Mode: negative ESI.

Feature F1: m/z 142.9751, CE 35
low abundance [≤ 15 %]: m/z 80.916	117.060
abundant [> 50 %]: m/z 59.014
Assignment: Best ion formula, uncertain: C2H4ClO5-. This ion alone may not settle the call. (p = 0.65) The spectrum may be mixed. It comes off at 684 s.

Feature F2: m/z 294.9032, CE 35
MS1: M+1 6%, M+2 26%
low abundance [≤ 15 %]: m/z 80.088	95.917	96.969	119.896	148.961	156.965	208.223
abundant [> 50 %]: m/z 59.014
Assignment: Reads as salt cluster ion (C4H6O8ClK2-). A better scan would help confirm this. (p = 0.94). It comes off at 682 s.

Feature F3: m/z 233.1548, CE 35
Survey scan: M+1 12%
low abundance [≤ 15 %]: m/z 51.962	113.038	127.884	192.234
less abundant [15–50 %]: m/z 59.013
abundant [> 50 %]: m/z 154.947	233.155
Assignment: Best ion formula, uncertain: C15H21O2-. A better scan would help confirm this. It comes off at 683 s.

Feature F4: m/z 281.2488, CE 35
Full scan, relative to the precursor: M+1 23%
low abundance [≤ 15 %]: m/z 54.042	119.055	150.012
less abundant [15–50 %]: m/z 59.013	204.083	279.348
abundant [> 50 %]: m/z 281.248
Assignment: Best ion formula, uncertain: C18H33O2-. A better scan would help confirm this. It comes off at 687 s.

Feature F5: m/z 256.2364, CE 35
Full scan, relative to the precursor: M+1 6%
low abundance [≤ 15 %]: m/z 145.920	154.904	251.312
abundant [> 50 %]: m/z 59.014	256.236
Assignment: C16H31O2-; most likely C16H32O2 as [M-H]-. No structure assigned. What was isolated is the M+1 isotope of that ion. (p = 0.88). It comes off at 686 s.

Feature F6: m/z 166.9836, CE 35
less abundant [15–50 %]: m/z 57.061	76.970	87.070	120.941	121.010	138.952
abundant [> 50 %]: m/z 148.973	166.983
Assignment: Reads as inorganic or metal-containing ion. (p = 0.80). It comes off at 684 s.

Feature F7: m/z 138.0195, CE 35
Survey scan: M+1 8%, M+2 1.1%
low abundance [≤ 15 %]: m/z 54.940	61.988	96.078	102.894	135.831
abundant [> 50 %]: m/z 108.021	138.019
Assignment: Composition C6H4NO3-; not identified further. It comes off at 684 s.

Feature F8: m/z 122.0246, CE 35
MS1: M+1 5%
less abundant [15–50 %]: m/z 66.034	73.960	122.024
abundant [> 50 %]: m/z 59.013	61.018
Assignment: Best ion formula, uncertain: C6H4NO2-. It comes off at 685 s.

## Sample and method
Organism: Vibrio cholerae
Mass spectrometer: Thermo Fusion Orbitrap
Study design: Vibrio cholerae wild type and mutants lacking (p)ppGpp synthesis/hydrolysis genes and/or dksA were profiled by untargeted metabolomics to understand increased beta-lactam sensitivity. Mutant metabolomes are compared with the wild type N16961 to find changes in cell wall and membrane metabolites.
This injection: material: bacterial cells; strain: N16961 background; method: hilic neg; sample source: Bacterial origin; factor: mutanat
Data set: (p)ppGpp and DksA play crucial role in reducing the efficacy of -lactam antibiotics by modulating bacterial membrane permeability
